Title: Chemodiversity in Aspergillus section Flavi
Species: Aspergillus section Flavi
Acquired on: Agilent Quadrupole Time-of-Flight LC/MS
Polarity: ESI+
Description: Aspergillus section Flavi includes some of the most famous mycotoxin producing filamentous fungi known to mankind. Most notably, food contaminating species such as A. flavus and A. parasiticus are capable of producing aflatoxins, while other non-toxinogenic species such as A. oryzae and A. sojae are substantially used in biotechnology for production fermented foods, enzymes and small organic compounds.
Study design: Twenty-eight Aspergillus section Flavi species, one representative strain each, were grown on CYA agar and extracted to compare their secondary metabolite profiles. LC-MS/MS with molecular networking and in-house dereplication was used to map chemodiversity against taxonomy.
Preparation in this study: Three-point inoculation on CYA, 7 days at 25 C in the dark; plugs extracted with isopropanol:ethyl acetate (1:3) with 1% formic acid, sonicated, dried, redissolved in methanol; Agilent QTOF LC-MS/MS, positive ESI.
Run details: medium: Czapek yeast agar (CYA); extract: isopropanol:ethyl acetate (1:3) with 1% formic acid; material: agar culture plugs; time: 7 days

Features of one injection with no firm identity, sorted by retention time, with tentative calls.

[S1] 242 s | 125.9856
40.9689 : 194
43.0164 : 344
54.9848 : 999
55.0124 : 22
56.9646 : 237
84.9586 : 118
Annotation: Likely inorganic or metal-containing ion. Estimated probability 0.80.

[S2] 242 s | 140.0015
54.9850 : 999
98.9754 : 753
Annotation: Likely inorganic or metal-containing ion. Estimated probability 0.65.

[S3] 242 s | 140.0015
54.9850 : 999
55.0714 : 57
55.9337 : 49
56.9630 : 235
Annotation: Likely inorganic or metal-containing ion. A better scan would help confirm this. Estimated probability 0.78.

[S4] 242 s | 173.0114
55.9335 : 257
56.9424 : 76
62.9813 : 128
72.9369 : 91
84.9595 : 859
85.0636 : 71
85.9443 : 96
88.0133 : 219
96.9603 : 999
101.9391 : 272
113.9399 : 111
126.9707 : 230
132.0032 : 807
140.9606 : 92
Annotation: Likely inorganic or metal-containing ion. Estimated probability 0.80.

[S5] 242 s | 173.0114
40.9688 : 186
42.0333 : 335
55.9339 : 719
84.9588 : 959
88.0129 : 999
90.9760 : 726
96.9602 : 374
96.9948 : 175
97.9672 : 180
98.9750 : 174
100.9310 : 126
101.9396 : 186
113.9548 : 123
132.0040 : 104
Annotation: Likely inorganic or metal-containing ion. Estimated probability 0.80.

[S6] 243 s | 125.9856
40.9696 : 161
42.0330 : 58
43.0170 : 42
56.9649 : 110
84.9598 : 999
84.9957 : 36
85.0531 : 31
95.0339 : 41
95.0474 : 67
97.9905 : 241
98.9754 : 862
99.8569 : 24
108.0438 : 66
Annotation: Likely inorganic or metal-containing ion. Estimated probability 0.80.

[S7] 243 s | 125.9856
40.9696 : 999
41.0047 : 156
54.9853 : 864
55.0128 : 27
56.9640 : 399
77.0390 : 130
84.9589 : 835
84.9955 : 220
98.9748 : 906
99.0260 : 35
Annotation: Likely inorganic or metal-containing ion. A better scan would help confirm this. Estimated probability 0.78.

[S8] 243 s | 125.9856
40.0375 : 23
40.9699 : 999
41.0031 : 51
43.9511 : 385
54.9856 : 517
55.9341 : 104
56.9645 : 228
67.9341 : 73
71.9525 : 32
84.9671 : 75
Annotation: Likely inorganic or metal-containing ion. Estimated probability 0.80.

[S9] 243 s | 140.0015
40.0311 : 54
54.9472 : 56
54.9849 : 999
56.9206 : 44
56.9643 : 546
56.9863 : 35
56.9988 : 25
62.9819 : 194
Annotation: Likely inorganic or metal-containing ion. Estimated probability 0.80.

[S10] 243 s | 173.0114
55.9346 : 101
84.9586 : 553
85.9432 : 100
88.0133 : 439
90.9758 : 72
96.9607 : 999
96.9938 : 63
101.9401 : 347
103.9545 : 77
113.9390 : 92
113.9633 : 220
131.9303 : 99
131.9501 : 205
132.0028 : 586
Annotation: Likely inorganic or metal-containing ion. Estimated probability 0.80.

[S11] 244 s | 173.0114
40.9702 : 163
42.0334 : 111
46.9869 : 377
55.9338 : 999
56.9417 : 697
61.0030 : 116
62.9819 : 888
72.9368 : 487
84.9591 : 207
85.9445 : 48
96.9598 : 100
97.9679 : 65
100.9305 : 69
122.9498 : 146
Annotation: Likely inorganic or metal-containing ion. Estimated probability 0.80.

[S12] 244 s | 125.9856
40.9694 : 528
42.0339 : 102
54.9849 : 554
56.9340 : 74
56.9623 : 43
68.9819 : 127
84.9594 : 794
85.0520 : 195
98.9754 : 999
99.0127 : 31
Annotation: Likely inorganic or metal-containing ion. A better scan would help confirm this. Estimated probability 0.78.

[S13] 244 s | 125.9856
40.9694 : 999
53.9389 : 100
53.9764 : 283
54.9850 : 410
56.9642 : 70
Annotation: Likely inorganic or metal-containing ion. A better scan would help confirm this. Estimated probability 0.78.

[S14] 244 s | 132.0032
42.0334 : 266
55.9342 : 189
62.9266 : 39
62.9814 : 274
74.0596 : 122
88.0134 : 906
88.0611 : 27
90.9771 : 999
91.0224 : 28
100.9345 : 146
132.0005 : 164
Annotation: Probably not a sample metabolite as such: salt cluster ion, C3H4NO2Na2+. A better scan would help confirm this. Estimated probability 0.95.

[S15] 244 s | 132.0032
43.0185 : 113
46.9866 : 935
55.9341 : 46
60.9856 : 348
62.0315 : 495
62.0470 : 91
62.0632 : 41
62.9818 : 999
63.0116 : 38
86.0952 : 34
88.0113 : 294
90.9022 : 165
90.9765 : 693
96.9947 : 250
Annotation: Probably not a sample metabolite as such: salt cluster ion, C3H4NO2Na2+. A better scan would help confirm this. Estimated probability 0.95.

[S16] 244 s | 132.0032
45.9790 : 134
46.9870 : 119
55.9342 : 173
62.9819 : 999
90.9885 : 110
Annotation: Likely inorganic or metal-containing ion. Estimated probability 0.80.

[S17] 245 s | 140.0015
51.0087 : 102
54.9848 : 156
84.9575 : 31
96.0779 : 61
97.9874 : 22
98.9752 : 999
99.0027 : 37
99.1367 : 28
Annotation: Likely inorganic or metal-containing ion. A better scan would help confirm this. Estimated probability 0.78.

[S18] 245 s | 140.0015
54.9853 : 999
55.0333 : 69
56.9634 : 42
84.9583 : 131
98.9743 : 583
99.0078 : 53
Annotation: Likely inorganic or metal-containing ion. A better scan would help confirm this. Estimated probability 0.78.

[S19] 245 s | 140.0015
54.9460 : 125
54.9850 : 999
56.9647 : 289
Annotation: Likely inorganic or metal-containing ion. Estimated probability 0.80.

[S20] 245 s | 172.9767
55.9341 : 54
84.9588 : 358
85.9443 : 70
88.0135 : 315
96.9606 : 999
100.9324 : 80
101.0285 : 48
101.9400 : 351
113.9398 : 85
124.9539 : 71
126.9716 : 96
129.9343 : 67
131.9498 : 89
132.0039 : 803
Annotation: Likely inorganic or metal-containing ion. Estimated probability 0.80.

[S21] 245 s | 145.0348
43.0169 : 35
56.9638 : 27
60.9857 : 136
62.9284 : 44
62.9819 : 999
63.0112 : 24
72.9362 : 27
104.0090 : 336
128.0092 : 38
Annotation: Likely inorganic or metal-containing ion. A better scan would help confirm this. Estimated probability 0.78.

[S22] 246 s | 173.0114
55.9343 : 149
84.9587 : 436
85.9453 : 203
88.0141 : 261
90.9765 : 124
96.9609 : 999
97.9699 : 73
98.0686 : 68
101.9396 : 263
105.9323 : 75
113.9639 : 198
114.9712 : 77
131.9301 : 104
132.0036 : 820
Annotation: Likely inorganic or metal-containing ion. Estimated probability 0.80.

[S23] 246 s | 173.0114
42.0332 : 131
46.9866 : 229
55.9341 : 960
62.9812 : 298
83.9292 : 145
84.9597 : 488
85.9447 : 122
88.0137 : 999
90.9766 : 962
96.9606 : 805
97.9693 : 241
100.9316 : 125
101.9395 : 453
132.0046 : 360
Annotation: Likely inorganic or metal-containing ion. Estimated probability 0.80.

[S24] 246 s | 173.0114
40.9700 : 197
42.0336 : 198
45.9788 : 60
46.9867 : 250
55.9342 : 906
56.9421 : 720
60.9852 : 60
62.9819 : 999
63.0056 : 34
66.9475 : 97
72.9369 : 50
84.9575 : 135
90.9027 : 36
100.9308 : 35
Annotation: Likely inorganic or metal-containing ion. Estimated probability 0.80.

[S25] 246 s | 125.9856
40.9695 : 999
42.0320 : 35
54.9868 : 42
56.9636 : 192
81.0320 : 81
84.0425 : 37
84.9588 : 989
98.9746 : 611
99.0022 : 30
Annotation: Likely inorganic or metal-containing ion. Estimated probability 0.80.

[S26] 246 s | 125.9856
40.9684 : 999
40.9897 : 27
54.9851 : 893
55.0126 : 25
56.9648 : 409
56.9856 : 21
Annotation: Likely inorganic or metal-containing ion. Estimated probability 0.80.

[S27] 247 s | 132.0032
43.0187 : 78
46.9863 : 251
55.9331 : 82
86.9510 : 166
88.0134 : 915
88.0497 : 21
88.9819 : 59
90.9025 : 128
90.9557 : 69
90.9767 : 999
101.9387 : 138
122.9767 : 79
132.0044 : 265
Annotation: Probably not a sample metabolite as such: salt cluster ion, C3H4NO2Na2+. A better scan would help confirm this. Estimated probability 0.95.

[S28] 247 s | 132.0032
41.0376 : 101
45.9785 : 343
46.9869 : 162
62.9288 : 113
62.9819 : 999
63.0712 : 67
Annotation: Likely inorganic or metal-containing ion. Estimated probability 0.80.

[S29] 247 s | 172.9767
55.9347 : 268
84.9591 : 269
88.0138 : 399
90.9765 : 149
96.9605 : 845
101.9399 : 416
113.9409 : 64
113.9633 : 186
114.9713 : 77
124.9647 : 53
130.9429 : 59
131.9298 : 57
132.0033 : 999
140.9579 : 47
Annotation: Likely inorganic or metal-containing ion. Estimated probability 0.80.
